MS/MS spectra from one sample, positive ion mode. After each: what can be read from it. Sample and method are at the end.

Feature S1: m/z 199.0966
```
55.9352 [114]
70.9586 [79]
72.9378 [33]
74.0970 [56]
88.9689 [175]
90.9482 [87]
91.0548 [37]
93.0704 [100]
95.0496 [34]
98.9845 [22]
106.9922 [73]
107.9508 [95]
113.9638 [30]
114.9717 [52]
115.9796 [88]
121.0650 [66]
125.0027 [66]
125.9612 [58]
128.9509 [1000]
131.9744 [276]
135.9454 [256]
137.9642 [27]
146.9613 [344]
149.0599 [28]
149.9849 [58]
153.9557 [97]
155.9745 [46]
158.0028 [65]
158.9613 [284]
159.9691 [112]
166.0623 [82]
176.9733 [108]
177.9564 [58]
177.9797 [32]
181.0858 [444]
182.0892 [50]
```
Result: Losses from the precursor: H2O to 181.0858. The ion is C10H15O4+. A better scan would help confirm this. Much of the strong signal is not assigned to this ion. Retention time: 1.5 min.

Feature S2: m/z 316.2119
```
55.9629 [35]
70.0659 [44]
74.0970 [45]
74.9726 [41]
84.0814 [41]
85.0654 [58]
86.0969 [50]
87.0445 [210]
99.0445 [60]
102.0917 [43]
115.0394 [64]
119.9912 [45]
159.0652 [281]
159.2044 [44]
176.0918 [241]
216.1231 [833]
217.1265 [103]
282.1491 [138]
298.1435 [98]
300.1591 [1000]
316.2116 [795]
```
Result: The ion is C16H30NO5+. Confidence 0.99. Retention time: 1.5 min.
Ranked candidates for C16H29NO5 [M+H]+: COC(=O)CCC(=O)OCCN1C(C)(C)CC(O)CC1(C)C 21% | CC1(C)CC(O)CC(C)(C)N1CCOC(=O)CCCC(=O)O (in silico) 6% | C=C(CC(=O)OC)OOCCN1C(C)(C)CC(O)CC1(C)C 5% | COC(=O)CCC(=O)OCCN1C(C)(C)CCC(O)C1(C)C 4% | none of these 64%

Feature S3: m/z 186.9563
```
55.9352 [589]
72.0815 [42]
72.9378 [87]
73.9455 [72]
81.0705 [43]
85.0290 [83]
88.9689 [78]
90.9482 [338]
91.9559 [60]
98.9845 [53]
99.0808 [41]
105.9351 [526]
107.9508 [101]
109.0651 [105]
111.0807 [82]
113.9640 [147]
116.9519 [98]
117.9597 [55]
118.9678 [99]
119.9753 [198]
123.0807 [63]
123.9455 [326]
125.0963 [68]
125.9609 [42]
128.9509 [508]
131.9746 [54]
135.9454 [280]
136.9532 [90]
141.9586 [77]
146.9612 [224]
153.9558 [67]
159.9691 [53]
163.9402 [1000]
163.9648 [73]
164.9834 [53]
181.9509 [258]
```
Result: Likely inorganic or metal-containing ion. Confidence 0.80. Retention time: 1.5 min.

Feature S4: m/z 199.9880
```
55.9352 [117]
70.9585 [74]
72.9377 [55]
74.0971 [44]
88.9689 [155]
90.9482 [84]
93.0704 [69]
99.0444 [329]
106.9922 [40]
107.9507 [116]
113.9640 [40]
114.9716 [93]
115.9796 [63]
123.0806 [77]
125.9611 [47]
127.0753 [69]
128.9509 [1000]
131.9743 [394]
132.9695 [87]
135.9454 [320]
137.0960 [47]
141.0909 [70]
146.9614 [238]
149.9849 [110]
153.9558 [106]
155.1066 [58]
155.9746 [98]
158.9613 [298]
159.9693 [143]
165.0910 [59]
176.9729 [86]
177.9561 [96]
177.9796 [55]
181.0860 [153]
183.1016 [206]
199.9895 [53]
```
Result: Likely iron adduct ion: FeC5H8N2O3+. Confidence 0.96. Retention time: 1.6 min.

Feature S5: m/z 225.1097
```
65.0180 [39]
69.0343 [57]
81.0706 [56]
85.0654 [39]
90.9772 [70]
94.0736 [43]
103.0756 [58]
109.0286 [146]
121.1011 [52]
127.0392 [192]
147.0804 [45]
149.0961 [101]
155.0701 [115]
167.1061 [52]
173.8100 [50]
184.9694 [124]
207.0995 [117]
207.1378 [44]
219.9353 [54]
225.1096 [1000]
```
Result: Losses from the precursor: H2O to 207.0995. Likely formula C10H18O4 ([M+Na]+, ion C10H18NaO4+). A better scan would help confirm this. Confidence 0.79. Retention time: 1.4 min.

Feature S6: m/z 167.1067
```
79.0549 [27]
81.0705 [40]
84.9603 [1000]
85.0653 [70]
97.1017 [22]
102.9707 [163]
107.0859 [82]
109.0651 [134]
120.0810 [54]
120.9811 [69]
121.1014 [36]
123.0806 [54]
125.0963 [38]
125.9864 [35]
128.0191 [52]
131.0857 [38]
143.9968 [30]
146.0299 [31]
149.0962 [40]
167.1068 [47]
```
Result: Likely formula C10H14O2 ([M+H]+, ion C10H15O2+). Much of the strong signal is not assigned to this ion. Retention time: 1.5 min.

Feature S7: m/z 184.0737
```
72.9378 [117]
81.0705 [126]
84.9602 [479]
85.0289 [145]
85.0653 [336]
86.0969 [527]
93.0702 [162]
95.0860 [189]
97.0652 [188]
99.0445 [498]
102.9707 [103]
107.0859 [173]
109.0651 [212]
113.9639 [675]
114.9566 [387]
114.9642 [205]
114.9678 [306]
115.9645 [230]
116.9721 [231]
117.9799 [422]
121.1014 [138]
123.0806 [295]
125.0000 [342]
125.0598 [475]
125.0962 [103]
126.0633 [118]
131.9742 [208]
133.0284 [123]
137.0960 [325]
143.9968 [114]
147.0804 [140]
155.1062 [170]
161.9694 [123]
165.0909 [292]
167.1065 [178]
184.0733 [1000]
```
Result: Losses from the precursor: C3H9N to 125.0000, H3PO4 to 86.0969. Tentative composition C5H15NO4P+. A better scan would help confirm this. Much of the strong signal is not assigned to this ion. Retention time: 1.6 min.

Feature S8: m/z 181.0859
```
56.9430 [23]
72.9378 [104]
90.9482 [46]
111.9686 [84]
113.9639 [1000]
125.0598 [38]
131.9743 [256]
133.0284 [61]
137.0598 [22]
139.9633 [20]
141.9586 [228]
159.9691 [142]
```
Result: Tentative composition C10H13O3+. Much of the strong signal is not assigned to this ion. Retention time: 1.6 min.

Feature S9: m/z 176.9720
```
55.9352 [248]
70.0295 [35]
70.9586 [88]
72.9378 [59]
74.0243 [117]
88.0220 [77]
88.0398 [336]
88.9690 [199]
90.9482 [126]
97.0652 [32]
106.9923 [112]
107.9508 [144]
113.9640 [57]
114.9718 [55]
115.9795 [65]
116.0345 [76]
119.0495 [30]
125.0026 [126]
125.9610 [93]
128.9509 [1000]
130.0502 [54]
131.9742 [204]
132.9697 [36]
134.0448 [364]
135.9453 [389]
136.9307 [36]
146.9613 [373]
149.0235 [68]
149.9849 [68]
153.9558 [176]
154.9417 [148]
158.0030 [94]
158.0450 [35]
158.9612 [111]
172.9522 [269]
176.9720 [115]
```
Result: Likely inorganic or metal-containing ion. Confidence 0.80. Retention time: 1.6 min.

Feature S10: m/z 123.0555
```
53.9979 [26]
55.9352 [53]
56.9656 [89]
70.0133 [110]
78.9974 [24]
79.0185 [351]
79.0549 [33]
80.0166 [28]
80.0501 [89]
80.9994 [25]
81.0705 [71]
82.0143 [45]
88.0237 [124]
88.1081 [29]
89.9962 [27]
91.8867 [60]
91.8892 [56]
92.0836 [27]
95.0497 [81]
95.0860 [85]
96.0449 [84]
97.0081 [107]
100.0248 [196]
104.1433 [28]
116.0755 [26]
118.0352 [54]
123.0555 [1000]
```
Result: Losses from the precursor: HCN to 96.0449, HNCO to 80.0501. Assigned ions: 96.0449 C5H6NO+, 80.0501 C5H6N+, 79.0185 C5H3O+. [M+H]+ of C6H6N2O, probably Nicotinamide, NC(=O)c1cccnc1. Retention time: 1.5 min.

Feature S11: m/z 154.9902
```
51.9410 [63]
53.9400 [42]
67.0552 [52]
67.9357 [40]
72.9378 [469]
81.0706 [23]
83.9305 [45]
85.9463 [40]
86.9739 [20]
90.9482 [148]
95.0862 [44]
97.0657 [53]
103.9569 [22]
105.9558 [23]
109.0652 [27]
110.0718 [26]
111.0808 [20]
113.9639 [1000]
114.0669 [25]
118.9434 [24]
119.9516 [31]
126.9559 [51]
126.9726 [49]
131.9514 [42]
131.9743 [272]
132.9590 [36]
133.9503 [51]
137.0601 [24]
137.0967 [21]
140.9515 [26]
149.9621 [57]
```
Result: Likely inorganic or metal-containing ion. Confidence 0.80. Retention time: 1.7 min.

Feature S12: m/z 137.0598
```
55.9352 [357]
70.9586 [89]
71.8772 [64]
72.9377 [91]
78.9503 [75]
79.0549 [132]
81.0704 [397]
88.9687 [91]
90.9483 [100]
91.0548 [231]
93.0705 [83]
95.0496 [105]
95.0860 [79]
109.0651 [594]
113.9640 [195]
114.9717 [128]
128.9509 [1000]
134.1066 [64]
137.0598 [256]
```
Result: Losses from the precursor: CO to 109.0651, C2H2O to 95.0496, CH2O2 to 91.0548. The ion is C8H9O2+. A better scan would help confirm this. Retention time: 1.4 min.

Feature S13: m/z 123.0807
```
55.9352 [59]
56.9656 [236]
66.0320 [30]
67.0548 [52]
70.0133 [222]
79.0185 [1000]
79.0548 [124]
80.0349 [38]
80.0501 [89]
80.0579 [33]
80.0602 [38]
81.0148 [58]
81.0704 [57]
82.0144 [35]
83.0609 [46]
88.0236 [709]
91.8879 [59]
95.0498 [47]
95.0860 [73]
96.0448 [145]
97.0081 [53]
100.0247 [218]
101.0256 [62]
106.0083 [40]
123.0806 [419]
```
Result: Likely formula C8H10O ([M+H]+, ion C8H11O+). Retention time: 1.7 min.

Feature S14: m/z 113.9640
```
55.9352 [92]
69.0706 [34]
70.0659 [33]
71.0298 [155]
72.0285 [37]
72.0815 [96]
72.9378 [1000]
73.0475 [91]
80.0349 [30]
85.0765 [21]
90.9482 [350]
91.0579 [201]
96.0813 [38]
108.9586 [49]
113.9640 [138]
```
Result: Likely iron adduct ion: FeC2H4NO+. Confidence 0.97. Retention time: 1.5 min.

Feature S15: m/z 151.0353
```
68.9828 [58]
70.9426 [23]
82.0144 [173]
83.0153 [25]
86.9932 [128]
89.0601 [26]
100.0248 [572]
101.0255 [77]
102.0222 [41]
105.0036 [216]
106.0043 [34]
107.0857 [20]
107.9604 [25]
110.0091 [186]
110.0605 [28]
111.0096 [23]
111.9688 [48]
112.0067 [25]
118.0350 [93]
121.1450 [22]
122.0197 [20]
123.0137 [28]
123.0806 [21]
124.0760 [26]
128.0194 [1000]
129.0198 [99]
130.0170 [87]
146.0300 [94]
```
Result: Likely magnesium adduct ion: MgC5H7N2O2+. Confidence 0.79. Retention time: 1.6 min.

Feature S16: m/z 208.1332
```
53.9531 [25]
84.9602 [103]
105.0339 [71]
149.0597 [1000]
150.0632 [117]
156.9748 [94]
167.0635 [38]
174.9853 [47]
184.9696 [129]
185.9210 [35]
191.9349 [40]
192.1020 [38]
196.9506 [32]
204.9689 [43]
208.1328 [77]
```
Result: Losses from the precursor: C3H9N to 149.0597. [M]+ of C12H18NO2, probably Benzoylcholine, C[N+](C)(C)CCOC(=O)c1ccccc1. Confidence 0.82. Retention time: 1.6 min.
Ranked candidates for C12H18NO2 [M]+: Benzoylcholine, C[N+](C)(C)CCOC(=O)c1ccccc1 82% | none of these 18%

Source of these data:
Sample origin: Homo sapiens
MS platform: Q Exactive
Study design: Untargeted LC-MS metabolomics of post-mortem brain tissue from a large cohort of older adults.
Material: brain tissue
Title: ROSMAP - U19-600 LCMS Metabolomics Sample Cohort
